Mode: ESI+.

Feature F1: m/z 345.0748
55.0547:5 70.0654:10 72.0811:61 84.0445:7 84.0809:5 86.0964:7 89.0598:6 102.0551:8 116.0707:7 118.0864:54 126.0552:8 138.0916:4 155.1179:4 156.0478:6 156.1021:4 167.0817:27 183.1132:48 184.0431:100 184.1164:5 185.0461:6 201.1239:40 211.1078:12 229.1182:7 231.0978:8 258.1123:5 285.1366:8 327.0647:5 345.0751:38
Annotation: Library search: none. Tentative formulas, best first: C13H17N2O7S+, score 0.66. The first would be C13H16N2O7S as [M+H]+. Under C13H17N2O7S+: assigned ions: 327.0647 C13H15N2O6S+, 231.0978 C9H15N2O5+, 229.1182 C10H17N2O4+, 211.1078 C10H15N2O3+, 184.0431 C8H10NO2S+, 183.1132 C9H15N2O2+, 167.0817 C8H11N2O2+, 156.1021 C8H14NO2+, 156.0478 C7H10NOS+, 138.0916 C8H12NO+, 126.0552 C6H8NO2+, 118.0864 C5H12NO2+, 116.0707 C5H10NO2+, 102.0551 C4H8NO2+, 89.0598 C4H9O2+, 86.0964 C5H12N+, 84.0809 C5H10N+, 84.0445 C4H6NO+, 72.0811 C4H10N+, 70.0654 C4H8N+, 55.0547 C4H7+. Eluted at 0.9 min.

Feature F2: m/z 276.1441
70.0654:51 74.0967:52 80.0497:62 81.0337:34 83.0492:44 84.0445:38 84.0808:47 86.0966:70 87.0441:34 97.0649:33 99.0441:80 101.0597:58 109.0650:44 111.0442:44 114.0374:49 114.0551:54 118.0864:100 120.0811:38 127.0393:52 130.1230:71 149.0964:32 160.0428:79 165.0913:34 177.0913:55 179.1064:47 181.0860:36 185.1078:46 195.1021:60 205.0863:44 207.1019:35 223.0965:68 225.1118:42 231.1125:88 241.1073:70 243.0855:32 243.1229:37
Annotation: Ion formula probably C12H22NO6+. Eluted at 0.9 min.
Fragment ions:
- 241.1073 C12H17O5+ (H2O + NH3 lost)
- 223.0965 C12H15O4+ (2 H2O + NH3 lost)
- 205.0863 C12H13O3+ (H9NO3 lost)
- 195.1021 C11H15O3+ (CH7NO3 lost)
- 181.0860 C10H13O3+ (C2H9NO3 lost)
- 179.1064 C11H15O2+ (CH7NO4 lost)
- 177.0913 C11H13O2+ (CH9NO4 lost)
- 165.0913 C10H13O2+
- 149.0964 C10H13O+
- 130.1230 C7H16NO+
- 127.0393 C6H7O3+
- 120.0811 C8H10N+
- 118.0864 C5H12NO2+
- 114.0551 C5H8NO2+
- 111.0442 C6H7O2+
- 109.0650 C7H9O+
- 101.0597 C5H9O2+
- 99.0441 C5H7O2+
- 97.0649 C6H9O+
- 87.0441 C4H7O2+
- 86.0966 C5H12N+
- 84.0808 C5H10N+
- 84.0445 C4H6NO+
- 83.0492 C5H7O+
- 81.0337 C5H5O+
- 80.0497 C5H6N+
- 74.0967 C4H12N+
- 70.0654 C4H8N+

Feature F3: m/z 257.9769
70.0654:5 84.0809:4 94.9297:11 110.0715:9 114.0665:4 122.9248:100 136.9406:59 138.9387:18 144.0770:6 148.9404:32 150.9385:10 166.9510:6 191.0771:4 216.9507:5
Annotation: Reads as inorganic or metal-containing ion. Eluted at 0.2 min.

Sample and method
Organism or sample type: Homo sapiens
Instrument: Q Exactive
Study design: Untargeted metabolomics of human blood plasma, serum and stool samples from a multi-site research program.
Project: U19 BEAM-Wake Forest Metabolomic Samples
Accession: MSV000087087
